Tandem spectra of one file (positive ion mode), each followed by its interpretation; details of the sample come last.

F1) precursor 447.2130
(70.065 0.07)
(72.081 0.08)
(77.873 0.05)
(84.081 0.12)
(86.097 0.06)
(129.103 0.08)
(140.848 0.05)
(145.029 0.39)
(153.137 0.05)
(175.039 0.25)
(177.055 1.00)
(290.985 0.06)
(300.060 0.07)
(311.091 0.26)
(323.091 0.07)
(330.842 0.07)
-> Small ions: 86.097 C5H12N+, 84.081 C5H10N+, 72.081 C4H10N+, 70.065 C4H8N+. No formula scored well. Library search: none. Observed at 128 s.

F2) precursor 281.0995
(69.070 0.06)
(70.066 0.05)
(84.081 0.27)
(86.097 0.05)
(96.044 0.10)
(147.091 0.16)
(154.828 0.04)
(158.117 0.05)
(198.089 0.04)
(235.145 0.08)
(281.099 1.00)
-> Ion C10H13N6O4+, likely [M+H]+ of C10H12N6O4; structure open. This scan alone may not settle the call. Observed at 128 s.
Possible structures for C10H12N6O4 [M+H]+ (probability): 3-hydroxy-2-(7H-purin-6-ylcarbamoylamino)butanoic acid, CC(O)C(NC(=O)Nc1ncnc2nc[nH]c12)C(=O)O, p=0.46; none of these, p=0.54
Peaks: 69.070: C5H9+; 70.066: C4H8N+; 84.081: C5H10N+ (C5H3N5O4 lost); 96.044: C5H6NO+ (C5H7N5O3 lost); 281.099: precursor

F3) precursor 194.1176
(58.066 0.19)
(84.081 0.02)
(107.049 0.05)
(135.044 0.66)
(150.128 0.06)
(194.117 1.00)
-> [M]+ of C11H16NO2; a weak lead is (4-carboxyphenyl)methyl-trimethylazanium, C[N+](C)(C)Cc1ccc(C(=O)O)cc1 or something close to it. Observed at 129 s.
Possible structures for C11H16NO2 [M]+ (probability): (4-carboxyphenyl)methyl-trimethylazanium, C[N+](C)(C)Cc1ccc(C(=O)O)cc1, p=0.49; (3-carboxyphenyl)methyl-trimethylazanium, C[N+](C)(C)Cc1cccc(C(=O)O)c1, p=0.06; none of these, p=0.45
Peaks: 58.066: C3H8N+ (C8H8O2 lost); 107.049: C7H7O+ (C4H9NO lost); 135.044: C8H7O2+ (C3H9N lost); 150.128: C10H16N+ (CO2 lost); 194.117: precursor

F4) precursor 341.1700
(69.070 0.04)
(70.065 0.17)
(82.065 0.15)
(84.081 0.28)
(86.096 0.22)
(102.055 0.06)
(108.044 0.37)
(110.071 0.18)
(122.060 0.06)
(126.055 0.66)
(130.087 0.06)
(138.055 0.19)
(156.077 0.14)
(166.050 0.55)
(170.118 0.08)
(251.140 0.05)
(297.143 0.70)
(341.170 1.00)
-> Tentatively Miridesap, O=C(O)C1CCCN1C(=O)CCCCC(=O)N1CCCC1C(=O)O (C16H24N2O6, [M+H]+). This scan alone may not settle the call. Observed at 130 s.
Possible structures for C16H24N2O6 [M+H]+ (probability): Miridesap, O=C(O)C1CCCN1C(=O)CCCCC(=O)N1CCCC1C(=O)O, p=0.51; none of these, p=0.49
Peaks: 69.070: C5H9+; 70.065: C4H8N+; 82.065: C5H8N+; 84.081: C5H10N+; 86.096: C5H12N+; 102.055: C4H8NO2+; 108.044: C6H6NO+; 122.060: C7H8NO+; 126.055: C6H8NO2+; 130.087: C6H12NO2+; 138.055: C7H8NO2+; 166.050: C8H8NO3+ (C8H17NO3 lost); 170.118: C9H16NO2+ (C7H9NO4 lost); 251.140: C13H19N2O3+ (C3H6O3 lost); 297.143: C14H21N2O5+ (C2H4O lost); 341.170: precursor

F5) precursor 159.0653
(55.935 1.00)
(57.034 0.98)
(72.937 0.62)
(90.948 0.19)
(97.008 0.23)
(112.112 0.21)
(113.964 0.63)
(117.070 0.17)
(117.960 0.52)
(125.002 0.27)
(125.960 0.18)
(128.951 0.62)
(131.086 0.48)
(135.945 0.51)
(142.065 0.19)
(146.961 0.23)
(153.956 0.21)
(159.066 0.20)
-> Small ions: 57.034 C3H5O+. No formula scored well. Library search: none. Observed at 127 s.

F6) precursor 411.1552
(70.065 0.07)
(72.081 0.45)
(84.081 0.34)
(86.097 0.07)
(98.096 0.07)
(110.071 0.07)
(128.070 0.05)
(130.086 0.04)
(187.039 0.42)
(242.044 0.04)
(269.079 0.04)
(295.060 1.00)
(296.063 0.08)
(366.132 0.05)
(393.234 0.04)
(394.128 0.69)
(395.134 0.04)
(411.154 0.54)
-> Precursor loses NH3 to 394.128. Candidate ion formulas, none certain: C22H23N2O6+ 0.75. Assuming C22H23N2O6+: assigned ions: 394.128 C22H20NO6+, 366.132 C21H20NO5+, 295.060 C17H11O5+, 242.044 C13H8NO4+, 187.039 C11H7O3+, 130.086 C6H12NO2+, 128.070 C6H10NO2+, 98.096 C6H12N+, 86.097 C5H12N+, 84.081 C5H10N+, 72.081 C4H10N+, 70.065 C4H8N+. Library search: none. Observed at 129 s.

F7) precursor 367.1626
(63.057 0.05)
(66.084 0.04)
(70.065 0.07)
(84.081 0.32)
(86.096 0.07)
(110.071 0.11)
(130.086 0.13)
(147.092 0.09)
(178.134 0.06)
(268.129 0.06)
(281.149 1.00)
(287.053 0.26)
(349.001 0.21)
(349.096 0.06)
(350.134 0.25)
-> Tentative composition C16H23N4O6+. This scan alone may not settle the call. Observed at 127 s.
Peaks: 70.065: C4H8N+; 84.081: C5H10N+; 86.096: C5H12N+; 110.071: C5H8N3+; 130.086: C6H12NO2+; 147.092: C9H11N2+; 178.134: C10H16N3+ (C6H7NO6 lost); 268.129: C12H18N3O4+ (C4H5NO2 lost); 281.149: C14H21N2O4+ (C2H2N2O2 lost); 350.134: C16H20N3O6+ (NH3 lost)

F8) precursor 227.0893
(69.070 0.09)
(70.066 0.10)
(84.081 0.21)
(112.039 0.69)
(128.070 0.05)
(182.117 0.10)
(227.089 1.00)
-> Small ions: 84.081 C5H10N+, 70.066 C4H8N+, 69.070 C5H9+. Commonly read as 84.081 (lysine or pipecolate immonium), 70.066 (proline immonium), though other structures fit. No formula scored well. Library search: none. Observed at 128 s.

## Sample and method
Source: Mus musculus
Instrument: Q Exactive
Preparation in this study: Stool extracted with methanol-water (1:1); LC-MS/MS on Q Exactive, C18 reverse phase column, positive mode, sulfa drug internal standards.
Run details: material: stool; latitude and longitude as deposited: 42.06 N, 87.67 W; sleep: sleep deprivation; extract: methanol-water (1:1); strain: C57BL/6N; method: C18 reverse phase, positive mode, Q Exactive; treatment: MV; time: post stress
Data set: ONR Primary - Stool
Keywords: sleep, GNPS, ONR, Stool, Metabolomics
